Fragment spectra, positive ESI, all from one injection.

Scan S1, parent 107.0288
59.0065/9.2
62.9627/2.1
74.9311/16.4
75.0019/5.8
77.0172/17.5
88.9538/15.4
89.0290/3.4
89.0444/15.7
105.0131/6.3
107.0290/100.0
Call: Precursor loses CH2O to 77.0172, CH4O to 75.0019. tR 2.7 min.

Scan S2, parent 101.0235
55.0177/37.0 "C3H3O+"
68.9820/30.9
73.0284/100.0 "C3H5O2+"
Call: Composition C4H5O3+; not identified further. tR 2.7 min.
Possible structures (probability): Succinic acid, O=C(O)CCC(=O)O as [M+H-H2O]+, p=30%; Succinic anhydride, O=C1CCC(=O)O1 as [M+H]+, p=6%; something else, p=64%

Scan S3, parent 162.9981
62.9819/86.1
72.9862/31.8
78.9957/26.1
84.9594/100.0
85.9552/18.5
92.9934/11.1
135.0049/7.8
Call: Likely inorganic or metal-containing ion. tR 2.7 min.

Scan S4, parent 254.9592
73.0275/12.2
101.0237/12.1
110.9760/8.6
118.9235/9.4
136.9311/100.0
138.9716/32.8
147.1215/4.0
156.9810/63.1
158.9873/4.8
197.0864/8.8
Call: Likely inorganic or metal-containing ion. tR 2.7 min.

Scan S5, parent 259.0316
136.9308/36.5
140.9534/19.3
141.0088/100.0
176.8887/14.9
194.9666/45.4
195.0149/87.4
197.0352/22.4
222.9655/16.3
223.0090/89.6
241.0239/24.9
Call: Precursor loses 2 H2O to 223.0090, CH2O2 + H2O to 195.0149. tR 2.8 min.

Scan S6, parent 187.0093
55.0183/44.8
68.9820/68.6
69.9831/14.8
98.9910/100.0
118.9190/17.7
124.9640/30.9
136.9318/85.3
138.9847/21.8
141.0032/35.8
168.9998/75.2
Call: Precursor loses CH2O2 to 141.0032. tR 2.8 min.

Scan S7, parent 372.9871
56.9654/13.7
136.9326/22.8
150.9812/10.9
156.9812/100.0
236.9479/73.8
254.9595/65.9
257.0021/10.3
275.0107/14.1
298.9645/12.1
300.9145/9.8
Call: Likely inorganic or metal-containing ion. tR 2.8 min.

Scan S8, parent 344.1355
147.0410/10.6
165.0548/24.6 "C9H9O3+"
182.0800/31.0
194.0831/22.4
215.0485/14.2
223.9157/11.7
280.1176/45.8 "C14H18NO5+"
300.0078/50.4
308.1129/100.0 "C15H18NO6+"
326.1238/72.0 "C15H20NO7+"
Call: Ion C15H22NO8+, likely [M+H]+ of C15H21NO8; structure open. tR 2.9 min.

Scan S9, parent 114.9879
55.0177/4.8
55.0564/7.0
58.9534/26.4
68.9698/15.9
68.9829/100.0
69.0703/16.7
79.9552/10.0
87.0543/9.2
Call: Likely inorganic or metal-containing ion. tR 2.9 min.

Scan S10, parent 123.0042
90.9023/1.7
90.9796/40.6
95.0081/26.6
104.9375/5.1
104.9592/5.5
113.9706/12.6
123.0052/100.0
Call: Likely inorganic or metal-containing ion. A better scan would help confirm this. tR 3.0 min.

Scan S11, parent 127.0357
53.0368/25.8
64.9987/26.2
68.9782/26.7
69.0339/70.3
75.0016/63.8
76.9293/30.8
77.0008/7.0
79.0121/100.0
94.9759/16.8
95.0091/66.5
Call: Likely magnesium adduct ion: MgC3H7N2O2+. A better scan would help confirm this. tR 3.1 min.

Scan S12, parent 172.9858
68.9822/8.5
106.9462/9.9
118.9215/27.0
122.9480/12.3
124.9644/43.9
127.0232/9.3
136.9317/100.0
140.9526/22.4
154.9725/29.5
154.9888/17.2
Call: Likely inorganic or metal-containing ion. tR 3.1 min.

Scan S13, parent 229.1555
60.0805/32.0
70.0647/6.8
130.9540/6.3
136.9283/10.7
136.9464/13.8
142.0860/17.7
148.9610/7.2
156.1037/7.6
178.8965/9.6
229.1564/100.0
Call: Tentative composition C11H21N2O3+. tR 3.1 min.

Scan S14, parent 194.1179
58.0660/24.1 "C3H8N+"
59.0731/5.7
84.9596/9.2
107.0493/14.0 "C7H7O+"
118.9167/6.7
135.0444/100.0 "C8H7O2+"
136.9101/5.7
157.9592/5.7
167.9069/16.7
194.1183/85.5 "precursor"
Call: Composition C11H16NO2+; not identified further. A better scan would help confirm this. tR 3.1 min.
Possible structures for C11H16NO2 [M]+ (probability): (4-carboxyphenyl)methyl-trimethylazanium, C[N+](C)(C)Cc1ccc(C(=O)O)cc1, p=47%; (3-carboxyphenyl)methyl-trimethylazanium, C[N+](C)(C)Cc1cccc(C(=O)O)c1, p=4%; something else, p=49%

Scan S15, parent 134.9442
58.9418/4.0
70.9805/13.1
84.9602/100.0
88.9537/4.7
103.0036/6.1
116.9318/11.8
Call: Likely inorganic or metal-containing ion. tR 3.1 min.

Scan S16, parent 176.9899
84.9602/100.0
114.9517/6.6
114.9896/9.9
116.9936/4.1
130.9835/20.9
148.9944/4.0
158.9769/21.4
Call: Likely inorganic or metal-containing ion. tR 3.1 min.

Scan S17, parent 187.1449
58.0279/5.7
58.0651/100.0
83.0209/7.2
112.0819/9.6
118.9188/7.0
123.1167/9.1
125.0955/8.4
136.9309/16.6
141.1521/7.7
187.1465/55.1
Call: Tentative formulas, best first: C9H19N2O2+ (39% of fragment height). tR 3.2 min.

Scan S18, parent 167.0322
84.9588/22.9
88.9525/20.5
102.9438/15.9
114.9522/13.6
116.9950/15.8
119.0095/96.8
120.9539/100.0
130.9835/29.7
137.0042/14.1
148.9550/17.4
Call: Likely inorganic or metal-containing ion. tR 3.2 min.

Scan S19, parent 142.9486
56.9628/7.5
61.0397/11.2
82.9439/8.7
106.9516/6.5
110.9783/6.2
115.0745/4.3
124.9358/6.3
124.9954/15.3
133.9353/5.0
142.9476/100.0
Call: Likely inorganic or metal-containing ion. A better scan would help confirm this. tR 3.2 min.

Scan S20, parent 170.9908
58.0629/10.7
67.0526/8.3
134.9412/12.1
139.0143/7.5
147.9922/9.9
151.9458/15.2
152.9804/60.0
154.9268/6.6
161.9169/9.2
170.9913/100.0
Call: Likely inorganic or metal-containing ion. A better scan would help confirm this. tR 3.2 min.

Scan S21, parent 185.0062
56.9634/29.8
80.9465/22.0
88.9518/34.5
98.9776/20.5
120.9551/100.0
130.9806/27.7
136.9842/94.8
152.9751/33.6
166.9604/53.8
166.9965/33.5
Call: Likely inorganic or metal-containing ion. tR 3.2 min.

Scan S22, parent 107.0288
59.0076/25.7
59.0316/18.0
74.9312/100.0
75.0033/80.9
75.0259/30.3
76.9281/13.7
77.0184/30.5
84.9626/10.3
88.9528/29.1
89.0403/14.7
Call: Precursor loses CH2O to 77.0184, CH4O to 75.0033. tR 3.2 min.

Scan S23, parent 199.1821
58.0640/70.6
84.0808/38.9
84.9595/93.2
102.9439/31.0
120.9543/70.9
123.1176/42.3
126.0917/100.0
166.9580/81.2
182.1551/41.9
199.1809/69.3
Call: [M+H]+ of C11H22N2O; best candidate, uncertain: N-(2,2,6,6-tetramethylpiperidin-4-yl)acetamide, CC(=O)NC1CC(C)(C)NC(C)(C)C1. Some main peaks are unassigned, so the spectrum may be mixed. tR 3.3 min.

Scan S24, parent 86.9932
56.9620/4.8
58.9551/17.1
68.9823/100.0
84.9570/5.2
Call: Likely inorganic or metal-containing ion. tR 3.4 min.

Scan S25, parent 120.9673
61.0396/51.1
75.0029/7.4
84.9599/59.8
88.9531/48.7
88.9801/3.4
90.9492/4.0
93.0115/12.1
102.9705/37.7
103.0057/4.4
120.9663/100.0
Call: Likely inorganic or metal-containing ion. tR 3.4 min.

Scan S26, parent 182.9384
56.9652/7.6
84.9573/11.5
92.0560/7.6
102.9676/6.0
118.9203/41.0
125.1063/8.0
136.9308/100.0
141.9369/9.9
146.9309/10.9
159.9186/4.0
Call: Likely inorganic or metal-containing ion. tR 3.5 min.

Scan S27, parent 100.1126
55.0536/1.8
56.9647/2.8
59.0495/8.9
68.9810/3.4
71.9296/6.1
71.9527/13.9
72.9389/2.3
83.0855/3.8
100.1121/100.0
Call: Composition C6H14N+; not identified further. tR 3.5 min.

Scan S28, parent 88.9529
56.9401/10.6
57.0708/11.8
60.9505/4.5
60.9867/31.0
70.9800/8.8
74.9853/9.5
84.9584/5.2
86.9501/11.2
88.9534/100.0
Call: Likely inorganic or metal-containing ion. tR 3.5 min.

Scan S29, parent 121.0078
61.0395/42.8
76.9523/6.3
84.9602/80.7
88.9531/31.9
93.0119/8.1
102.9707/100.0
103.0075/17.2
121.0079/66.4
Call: Likely inorganic or metal-containing ion. tR 3.6 min.

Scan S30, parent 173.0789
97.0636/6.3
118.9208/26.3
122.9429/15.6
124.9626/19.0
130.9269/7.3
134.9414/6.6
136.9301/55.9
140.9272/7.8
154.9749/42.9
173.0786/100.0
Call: Likely inorganic or metal-containing ion. A better scan would help confirm this. tR 3.6 min.

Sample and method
Source: Mus musculus
MS platform: 6545 Q-TOF LC/MS
Study design: Bronchoalveolar lavage fluid from mice with or without induced acute respiratory distress syndrome was analysed by untargeted metabolomics. ARDS mice were treated with engineered extracellular vesicles carrying IL-10 or IL-4, and compared with sham-treated and LPS-only mice and with healthy controls.
Extract: chloroform-methanol-water (1:3:1)
Treatment: untreated control
Latitude and longitude as deposited: 40.00 N, 83.02 W
Health: healthy
Material: bronchoalveolar lavage fluid
Title: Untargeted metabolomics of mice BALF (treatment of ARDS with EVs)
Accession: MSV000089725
